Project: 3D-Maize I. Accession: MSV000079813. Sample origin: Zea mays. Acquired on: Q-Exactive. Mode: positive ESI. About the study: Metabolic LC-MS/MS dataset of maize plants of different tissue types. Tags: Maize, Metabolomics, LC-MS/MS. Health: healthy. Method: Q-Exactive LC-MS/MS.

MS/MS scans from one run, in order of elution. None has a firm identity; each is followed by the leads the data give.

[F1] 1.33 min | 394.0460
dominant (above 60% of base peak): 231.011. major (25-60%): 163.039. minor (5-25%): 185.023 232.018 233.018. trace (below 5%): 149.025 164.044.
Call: Ion C15H14NaO11+, likely [M+Na]+ of C15H14O11; structure open. The selected precursor is its M+1 isotope peak.

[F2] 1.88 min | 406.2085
dominant (above 60% of base peak): 209.117 [C12H17O3+] 259.111. major (25-60%): 131.086 [C10H11+] 149.096 [C10H13O+] 177.055 [C10H9O3+] 191.107 [C12H15O2+] 199.037 208.064 209.064 227.128 [C12H19O4+]. minor (5-25%): 85.030 85.066 145.030 145.103 156.086 162.024 210.120 244.058 [C10H12O7+•].
Call: Ion C18H32NO9+, likely [M+NH4]+ of C18H28O9; structure open. A better scan would help confirm this.

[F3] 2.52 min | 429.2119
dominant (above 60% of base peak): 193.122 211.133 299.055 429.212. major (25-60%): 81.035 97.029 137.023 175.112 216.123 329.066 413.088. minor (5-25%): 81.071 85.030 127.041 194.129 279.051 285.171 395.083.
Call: Tentative composition C21H33O9+.

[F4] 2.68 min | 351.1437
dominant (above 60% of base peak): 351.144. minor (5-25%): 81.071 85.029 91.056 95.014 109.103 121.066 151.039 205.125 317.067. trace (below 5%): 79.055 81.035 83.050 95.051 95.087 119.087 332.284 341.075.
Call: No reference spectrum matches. No formula scored well. By mass alone: 85.029 C4H5O2+, 81.071 C6H9+.

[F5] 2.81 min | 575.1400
dominant (above 60% of base peak): 299.055 [C16H11O6+] 395.076 [C21H15O8+] 413.086 [C21H17O9+] 431.097 [C21H19O10+]. major (25-60%): 85.029 [C4H5O2+] 329.065 [C17H13O7+] 367.081 [C20H15O7+]. minor (5-25%): 129.055 [C6H9O3+] 287.055 [C15H11O6+] 311.055 [C17H11O6+] 313.070 323.054 [C18H11O6+] 325.070 327.050 [C17H11O7+] 339.086 [C19H15O6+] 353.065 [C19H13O7+] 369.060 [C19H13O8+] 385.091 [C20H17O8+].
Call: Tentative composition C27H27O14+.

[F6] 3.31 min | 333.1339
dominant (above 60% of base peak): 199.039 [C12H7O3+]. major (25-60%): 163.039 [C9H7O3+]. minor (5-25%): 87.045 123.118 [C9H15+] 189.019 189.055 [C11H9O3+] 191.037 200.042 202.110 217.053 255.101 [C16H15O3+] 257.080 [C15H13O4+] 273.116 283.101 301.112. trace (below 5%): 81.071.
Call: Tentative composition C18H21O6+.

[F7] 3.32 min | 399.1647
dominant (above 60% of base peak): 151.039 [C8H7O3+]. major (25-60%): 81.071 97.102 [C7H13+] 125.096 [C8H13O+] 135.044 [C8H7O2+] 169.050 [C8H9O4+] 189.112 [C9H17O4+] 199.042 337.077 349.135 351.144 [C18H23O7+]. minor (5-25%): 79.056 83.087 107.051 193.126 255.105 285.116 331.125.
Call: Tentative composition C19H27O9+.

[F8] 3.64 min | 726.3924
dominant (above 60% of base peak): 269.175 [C15H25O4+]. major (25-60%): 255.159 [C14H23O4+] 349.238 [C21H33O4+]. minor (5-25%): 81.070 [C6H9+] 93.070 [C7H9+] 95.087 107.086 [C8H11+] 133.101 [C10H13+] 135.117 [C10H15+] 145.103 147.119 149.135 159.119 177.127 [C12H17O+] 195.140 270.178 275.201 [C18H27O2+] 367.248 [C21H35O5+].
Call: Tentative composition C33H60NO16+.

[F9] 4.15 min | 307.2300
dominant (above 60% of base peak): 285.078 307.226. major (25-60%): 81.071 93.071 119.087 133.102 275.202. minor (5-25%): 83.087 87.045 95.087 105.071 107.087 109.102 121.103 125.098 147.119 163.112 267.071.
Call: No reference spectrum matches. No formula scored well. By mass alone: 81.071 C6H9+.

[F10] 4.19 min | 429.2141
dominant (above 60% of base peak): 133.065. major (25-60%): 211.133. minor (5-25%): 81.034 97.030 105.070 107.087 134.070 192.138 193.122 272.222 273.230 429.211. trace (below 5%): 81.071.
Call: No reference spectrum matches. No formula scored well. By mass alone: 105.070 C8H9+, 81.034 C5H5O+.

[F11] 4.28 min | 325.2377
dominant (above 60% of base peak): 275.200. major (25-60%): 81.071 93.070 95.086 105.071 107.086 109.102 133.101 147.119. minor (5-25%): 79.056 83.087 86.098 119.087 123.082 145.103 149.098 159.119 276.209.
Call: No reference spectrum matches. No formula scored well. By mass alone: 133.101 C10H13+, 109.102 C8H13+, 107.086 C8H11+, 95.086 C7H11+, 93.070 C7H9+.

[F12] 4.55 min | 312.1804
dominant (above 60% of base peak): 192.138 [C12H18NO+]. major (25-60%): 80.050 [C5H6N+] 82.066 [C5H8N+] 252.159 [C14H22NO3+] 280.155 [C15H22NO4+]. minor (5-25%): 81.071 88.041 91.056 133.103 147.119 164.146 174.130 193.125 193.144 210.149 [C12H20NO2+] 211.136 [C15H17N+•] 262.147 275.205.
Call: Tentative composition C16H26NO5+.

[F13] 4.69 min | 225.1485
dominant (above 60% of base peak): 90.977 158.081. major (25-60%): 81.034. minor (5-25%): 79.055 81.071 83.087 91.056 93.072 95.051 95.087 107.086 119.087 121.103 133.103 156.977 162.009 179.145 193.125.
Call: Tentative composition C13H21O3+. This spectrum alone may not be enough to confirm it. Much of the strong signal is not assigned to this ion.

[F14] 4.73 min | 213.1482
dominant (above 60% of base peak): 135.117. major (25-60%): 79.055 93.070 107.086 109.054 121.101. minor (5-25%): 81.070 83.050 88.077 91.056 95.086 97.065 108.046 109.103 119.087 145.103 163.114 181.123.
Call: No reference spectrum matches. No formula scored well. Losses from the precursor: CH4O to 181.123. By mass alone: 135.117 C10H15+, 107.086 C8H11+, 97.065 C6H9O+, 95.086 C7H11+, 93.070 C7H9+, 81.070 C6H9+, 79.055 C6H7+.

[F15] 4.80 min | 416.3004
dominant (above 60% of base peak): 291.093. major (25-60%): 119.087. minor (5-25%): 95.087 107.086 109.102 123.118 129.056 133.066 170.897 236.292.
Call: Tentative composition C22H42NO6+. This spectrum alone may not be enough to confirm it. Much of the strong signal is not assigned to this ion.

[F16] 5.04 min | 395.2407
dominant (above 60% of base peak): 221.115 [C11H18NaO3+]. major (25-60%): 347.219 [C19H32NaO4+] 395.242 [C20H36NaO6+ precursor]. minor (5-25%): 81.071 93.071 [C7H9+] 96.019 105.071 [C8H9+] 119.087 121.103 133.065 [C9H9O+] 145.103 209.118 [C12H17O3+] 222.119 275.204 277.146 315.199 348.223 379.321.
Call: Tentative composition C20H36NaO6+. Another ion of the same compound would help confirm this.

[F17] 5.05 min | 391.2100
dominant (above 60% of base peak): 149.023 [C8H5O3+]. major (25-60%): 391.209 [C20H32NaO6+ precursor]. minor (5-25%): 150.027 167.034 [C8H7O4+] 345.203 347.219 [C19H32NaO4+]. trace (below 5%): 275.201 [C18H27O2+].
Call: Tentative composition C20H32NaO6+.

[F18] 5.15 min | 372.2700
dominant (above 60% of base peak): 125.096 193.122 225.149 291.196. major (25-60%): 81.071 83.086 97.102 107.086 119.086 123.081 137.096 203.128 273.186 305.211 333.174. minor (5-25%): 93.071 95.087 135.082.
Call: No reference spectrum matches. No formula scored well. By mass alone: 125.096 C8H13O+, 123.081 C8H11O+, 119.086 C9H11+, 107.086 C8H11+, 97.102 C7H13+, 83.086 C6H11+.

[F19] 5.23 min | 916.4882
dominant (above 60% of base peak): 335.258 [C21H35O3+]. major (25-60%): 81.070 [C6H9+] 93.070 [C7H9+] 95.087 151.039 [C8H7O3+] 336.261 423.164 [C21H27O9+] 683.379 701.390. minor (5-25%): 79.056 107.087 109.103 121.103 125.098 199.042 441.174 [C31H23NO2+•] 702.395 [C31H60NO16+] 703.403.
Call: Tentative composition C45H74NO18+.

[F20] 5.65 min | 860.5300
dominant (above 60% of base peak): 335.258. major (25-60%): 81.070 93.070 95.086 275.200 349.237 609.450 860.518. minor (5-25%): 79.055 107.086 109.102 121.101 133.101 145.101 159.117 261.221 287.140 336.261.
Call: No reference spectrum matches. No formula scored well. By mass alone: 159.117 C12H15+, 145.101 C11H13+, 133.101 C10H13+, 109.102 C8H13+, 107.086 C8H11+, 95.086 C7H11+, 93.070 C7H9+, 81.070 C6H9+, 79.055 C6H7+.

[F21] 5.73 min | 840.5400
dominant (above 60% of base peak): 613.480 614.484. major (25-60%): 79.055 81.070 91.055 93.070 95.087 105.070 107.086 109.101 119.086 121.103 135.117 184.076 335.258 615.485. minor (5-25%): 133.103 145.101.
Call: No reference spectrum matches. No formula scored well. By mass alone: 145.101 C11H13+, 135.117 C10H15+, 119.086 C9H11+, 109.101 C8H13+, 107.086 C8H11+, 105.070 C8H9+, 93.070 C7H9+, 91.055 C7H7+, 81.070 C6H9+, 79.055 C6H7+. Commonly read as 91.055 (benzyl or tropylium), though other structures fit.

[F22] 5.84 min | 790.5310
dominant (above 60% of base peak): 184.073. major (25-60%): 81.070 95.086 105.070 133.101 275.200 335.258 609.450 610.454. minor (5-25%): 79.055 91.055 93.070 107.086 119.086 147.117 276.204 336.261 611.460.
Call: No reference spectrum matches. No formula scored well. By mass alone: 147.117 C11H15+, 133.101 C10H13+, 119.086 C9H11+, 107.086 C8H11+, 105.070 C8H9+, 95.086 C7H11+, 93.070 C7H9+, 91.055 C7H7+, 81.070 C6H9+, 79.055 C6H7+. Commonly read as 91.055 (benzyl or tropylium), though other structures fit.

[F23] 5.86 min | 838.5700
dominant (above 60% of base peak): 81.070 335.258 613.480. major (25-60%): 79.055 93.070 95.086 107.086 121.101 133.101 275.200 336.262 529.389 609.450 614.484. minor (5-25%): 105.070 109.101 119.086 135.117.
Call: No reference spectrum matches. No formula scored well. By mass alone: 135.117 C10H15+, 133.101 C10H13+, 119.086 C9H11+, 109.101 C8H13+, 107.086 C8H11+, 105.070 C8H9+, 95.086 C7H11+, 93.070 C7H9+, 81.070 C6H9+, 79.055 C6H7+.

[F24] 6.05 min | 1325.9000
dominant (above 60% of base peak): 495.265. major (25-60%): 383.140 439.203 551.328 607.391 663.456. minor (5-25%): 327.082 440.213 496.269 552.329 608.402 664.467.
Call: Tentative composition C84H127O8P2+. Another ion of the same compound would help confirm this.

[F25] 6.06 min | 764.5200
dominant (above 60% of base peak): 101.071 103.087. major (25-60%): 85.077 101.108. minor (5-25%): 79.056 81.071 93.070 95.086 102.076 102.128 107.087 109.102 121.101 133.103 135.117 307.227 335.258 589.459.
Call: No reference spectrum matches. No formula scored well. By mass alone: 135.117 C10H15+, 109.102 C8H13+, 103.087 C4H11N2O+, 102.128 C6H16N+, 101.108 C5H13N2+, 101.071 C4H9N2O+, 95.086 C7H11+, 93.070 C7H9+, 85.077 C4H9N2+.
